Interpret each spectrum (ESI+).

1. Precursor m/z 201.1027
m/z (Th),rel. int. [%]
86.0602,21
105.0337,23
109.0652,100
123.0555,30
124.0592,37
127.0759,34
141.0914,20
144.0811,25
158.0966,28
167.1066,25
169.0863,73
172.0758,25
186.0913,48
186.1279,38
C12H13N2O+; most likely C12H12N2O as [M+H]+. No structure assigned. A better scan would help confirm this. Elutes at 184 s.
Peaks: 86.0602: C4H8NO+; 105.0337: C7H5O+ (C5H8N2 lost); 109.0652: C7H9O+ (C5H4N2 lost); 123.0555: C6H7N2O+ (C6H6 lost); 144.0811: C10H10N+ (C2H3NO lost); 158.0966: C11H12N+ (HNCO lost); 172.0758: C11H10NO+ (CH3N lost)

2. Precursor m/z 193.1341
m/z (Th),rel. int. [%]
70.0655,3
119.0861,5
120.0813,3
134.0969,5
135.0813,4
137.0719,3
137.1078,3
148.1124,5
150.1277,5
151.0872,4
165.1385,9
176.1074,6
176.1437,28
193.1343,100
Ion formula C11H17N2O+; adduct and structure open. A better scan would help confirm this. Elutes at 184 s.
Peaks: 70.0655: C4H8N+; 119.0861: C9H11+ (C2H6N2O lost); 120.0813: C8H10N+ (C3H7NO lost); 134.0969: C9H12N+ (C2H5NO lost); 135.0813: C9H11O+ (C2H6N2 lost); 137.0719: C7H9N2O+ (C4H8 lost); 137.1078: C8H13N2+ (C3H4O lost); 148.1124: C10H14N+ (CH3NO lost); 150.1277: C10H16N+ (HNCO lost); 151.0872: C8H11N2O+ (C3H6 lost); 165.1385: C10H17N2+ (CO lost); 176.1074: C11H14NO+ (NH3 lost); 193.1343: precursor

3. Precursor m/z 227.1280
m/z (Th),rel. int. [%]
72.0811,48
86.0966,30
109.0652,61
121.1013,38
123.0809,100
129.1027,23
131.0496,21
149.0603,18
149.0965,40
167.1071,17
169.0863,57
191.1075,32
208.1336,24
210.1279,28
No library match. No confident formula. Losses from the precursor: 2 H2O to 191.1075, C2H4O2 to 167.1071. Fragments with one fitting formula: 149.0965 C10H13O+, 123.0809 C8H11O+, 121.1013 C9H13+, 109.0652 C7H9O+, 86.0966 C5H12N+, 72.0811 C4H10N+. Often a marker: 86.0966 (leucine or isoleucine immonium); isomers are possible. Elutes at 187 s.

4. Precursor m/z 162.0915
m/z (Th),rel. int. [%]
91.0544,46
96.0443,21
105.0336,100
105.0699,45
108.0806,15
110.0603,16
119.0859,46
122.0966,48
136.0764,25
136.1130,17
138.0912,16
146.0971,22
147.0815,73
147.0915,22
C10H12NO+; most likely C10H11NO as [M+H]+. No structure assigned. Elutes at 188 s.
Peaks: 91.0544: C7H7+ (C3H5NO lost); 96.0443: C5H6NO+ (C5H6 lost); 105.0336: C7H5O+ (C3H7N lost); 105.0699: C8H9+ (C2H3NO lost); 108.0806: C7H10N+ (C3H2O lost); 110.0603: C6H8NO+ (C4H4 lost); 119.0859: C9H11+ (HNCO lost); 136.0764: C8H10NO+ (C2H2 lost)

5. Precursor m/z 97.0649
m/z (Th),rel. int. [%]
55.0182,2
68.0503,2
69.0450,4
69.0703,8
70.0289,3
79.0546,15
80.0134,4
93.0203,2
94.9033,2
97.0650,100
C6H9O+; most likely C6H8O as [M+H]+. No structure assigned. A better scan would help confirm this. Elutes at 189 s.
Chance of each structure for C6H8O [M+H]+: 2-cyclohexen-1-one, O=C1C=CCCC1 (0.30); 3-methyl-2-cyclopenten-1-one, CC1=CC(=O)CC1 (0.07); cyclopentene-1-carbaldehyde, O=CC1=CCCC1 (0.05); CC1=CCCC1=O (0.05); something else (0.53)
Peaks: 55.0182: C3H3O+ (C3H6 lost); 69.0703: C5H9+ (CO lost); 79.0546: C6H7+ (H2O lost); 97.0650: precursor

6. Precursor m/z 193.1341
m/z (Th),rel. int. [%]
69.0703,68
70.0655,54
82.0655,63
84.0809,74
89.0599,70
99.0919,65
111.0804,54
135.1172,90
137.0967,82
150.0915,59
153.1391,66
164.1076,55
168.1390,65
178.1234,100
C11H17N2O+; most likely C11H16N2O as [M+H]+. No structure assigned. A better scan would help confirm this. Elutes at 189 s.
Chance of each structure for C11H16N2O [M+H]+: Pozanicline, Cc1ncccc1OCC1CCCN1 (0.14); something else (0.86)
Peaks: 69.0703: C5H9+; 70.0655: C4H8N+; 82.0655: C5H8N+; 84.0809: C5H10N+; 99.0919: C5H11N2+ (C6H6O lost); 111.0804: C7H11O+ (C4H6N2 lost); 135.1172: C10H15+ (CH2N2O lost); 137.0967: C9H13O+ (C2H4N2 lost); 150.0915: C9H12NO+ (C2H5N lost); 164.1076: C10H14NO+ (CH3N lost)

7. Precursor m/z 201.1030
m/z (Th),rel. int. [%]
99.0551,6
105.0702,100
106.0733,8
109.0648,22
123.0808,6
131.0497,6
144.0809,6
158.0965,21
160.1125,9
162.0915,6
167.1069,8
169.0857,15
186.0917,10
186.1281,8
Ion formula probably C12H13N2O+. A better scan would help confirm this. Elutes at 190 s.
Peaks: 99.0551: C4H7N2O+; 105.0702: C8H9+ (C4H4N2O lost); 109.0648: C7H9O+ (C5H4N2 lost); 123.0808: C8H11O+ (C4H2N2 lost); 131.0497: C9H7O+ (C3H6N2 lost); 144.0809: C10H10N+ (C2H3NO lost); 158.0965: C11H12N+ (HNCO lost); 162.0915: C10H12NO+ (C2HN lost)

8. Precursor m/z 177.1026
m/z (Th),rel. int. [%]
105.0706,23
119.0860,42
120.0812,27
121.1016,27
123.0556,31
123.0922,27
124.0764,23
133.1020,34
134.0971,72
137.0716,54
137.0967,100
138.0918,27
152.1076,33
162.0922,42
Ion formula probably C10H13N2O+. Elutes at 190 s.
Peaks: 105.0706: C8H9+ (C2H4N2O lost); 119.0860: C9H11+ (CH2N2O lost); 120.0812: C8H10N+ (C2H3NO lost); 121.1016: C9H13+ (CN2O lost); 123.0556: C6H7N2O+ (C4H6 lost); 123.0922: C7H11N2+ (C3H2O lost); 124.0764: C7H10NO+ (C3H3N lost); 134.0971: C9H12N+ (HNCO lost); 137.0716: C7H9N2O+ (C3H4 lost); 137.0967: C9H13O+ (CN2 lost); 138.0918: C8H12NO+ (C2HN lost)

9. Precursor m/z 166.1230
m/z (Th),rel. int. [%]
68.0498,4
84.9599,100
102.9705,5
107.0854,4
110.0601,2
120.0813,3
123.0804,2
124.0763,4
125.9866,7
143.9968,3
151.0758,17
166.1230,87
Ion formula probably C10H16NO+. Some main peaks are unassigned, so the spectrum may be mixed. Elutes at 192 s.

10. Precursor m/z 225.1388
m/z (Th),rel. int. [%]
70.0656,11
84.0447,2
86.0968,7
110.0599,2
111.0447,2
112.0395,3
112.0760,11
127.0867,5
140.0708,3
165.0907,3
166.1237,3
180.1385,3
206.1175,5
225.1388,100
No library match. No confident formula. Fragments with one fitting formula: 86.0968 C5H12N+. Often a marker: 86.0968 (leucine or isoleucine immonium); isomers are possible. Elutes at 192 s.

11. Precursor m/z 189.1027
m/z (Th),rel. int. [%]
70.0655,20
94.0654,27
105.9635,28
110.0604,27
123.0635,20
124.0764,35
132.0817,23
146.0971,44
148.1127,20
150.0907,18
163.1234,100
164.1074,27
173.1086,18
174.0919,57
Ion formula C11H13N2O+; adduct and structure open. A better scan would help confirm this. Elutes at 193 s.
Peaks: 70.0655: C4H8N+; 94.0654: C6H8N+ (C5H5NO lost); 110.0604: C6H8NO+ (C5H5N lost); 124.0764: C7H10NO+ (C4H3N lost); 132.0817: C9H10N+ (C2H3NO lost); 146.0971: C10H12N+ (HNCO lost); 150.0907: C9H12NO+ (C2HN lost)

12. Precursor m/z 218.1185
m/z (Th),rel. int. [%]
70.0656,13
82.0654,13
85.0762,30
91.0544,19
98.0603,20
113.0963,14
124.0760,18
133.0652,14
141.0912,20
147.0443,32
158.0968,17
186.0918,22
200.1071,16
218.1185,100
C13H16NO2+; most likely C13H15NO2 as [M+H]+. No structure assigned. Elutes at 194 s.
Peaks: 70.0656: C4H8N+; 82.0654: C5H8N+; 91.0544: C7H7+; 98.0603: C5H8NO+; 113.0963: C7H13O+; 124.0760: C7H10NO+ (C6H6O lost); 133.0652: C9H9O+ (C4H7NO lost); 141.0912: C8H13O2+ (C5H3N lost); 147.0443: C9H7O2+ (C4H9N lost); 158.0968: C11H12N+ (C2H4O2 lost); 186.0918: C12H12NO+ (CH4O lost); 200.1071: C13H14NO+ (H2O lost); 218.1185: precursor

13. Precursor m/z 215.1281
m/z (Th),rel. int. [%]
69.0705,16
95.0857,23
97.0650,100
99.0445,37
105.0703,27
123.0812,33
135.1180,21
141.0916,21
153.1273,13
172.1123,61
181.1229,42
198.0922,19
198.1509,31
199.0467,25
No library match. No confident formula. Losses from the precursor: C6H10O4 to 69.0705. Fragments with one fitting formula: 172.1123 C12H14N+, 153.1273 C10H17O+, 141.0916 C8H13O2+, 123.0812 C8H11O+, 99.0445 C5H7O2+, 97.0650 C6H9O+, 95.0857 C7H11+, 69.0705 C5H9+. Elutes at 195 s.

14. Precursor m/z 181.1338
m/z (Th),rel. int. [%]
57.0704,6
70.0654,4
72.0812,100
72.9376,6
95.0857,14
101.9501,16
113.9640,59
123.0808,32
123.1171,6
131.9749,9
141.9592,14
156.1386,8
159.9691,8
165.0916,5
C10H17N2O+; most likely C10H16N2O as [M+H]+. No structure assigned. Elutes at 197 s.
Peaks: 57.0704: C4H9+; 70.0654: C4H8N+; 72.0812: C4H10N+; 95.0857: C7H11+ (C3H6N2O lost); 123.0808: C8H11O+ (C2H6N2 lost); 123.1171: C9H15+ (CH2N2O lost)

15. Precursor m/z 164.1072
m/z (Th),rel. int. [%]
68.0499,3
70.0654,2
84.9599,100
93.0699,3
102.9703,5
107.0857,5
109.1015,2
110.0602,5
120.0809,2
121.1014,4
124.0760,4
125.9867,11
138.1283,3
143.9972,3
Ion formula probably C10H14NO+. May be an in-source fragment. Some main peaks are unassigned, so the spectrum may be mixed. Elutes at 197 s.

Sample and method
Sample origin: Homo sapiens
Mass spectrometer: Q Exactive
Study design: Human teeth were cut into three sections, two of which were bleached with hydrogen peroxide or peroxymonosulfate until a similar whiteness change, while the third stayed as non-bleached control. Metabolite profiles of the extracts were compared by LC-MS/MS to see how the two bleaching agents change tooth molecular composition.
Material: tooth crown (enamel and dentin)
Treatment: hydrogen peroxide bleaching
Method: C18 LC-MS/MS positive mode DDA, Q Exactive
Dataset: phase 3 300 human teeth samples
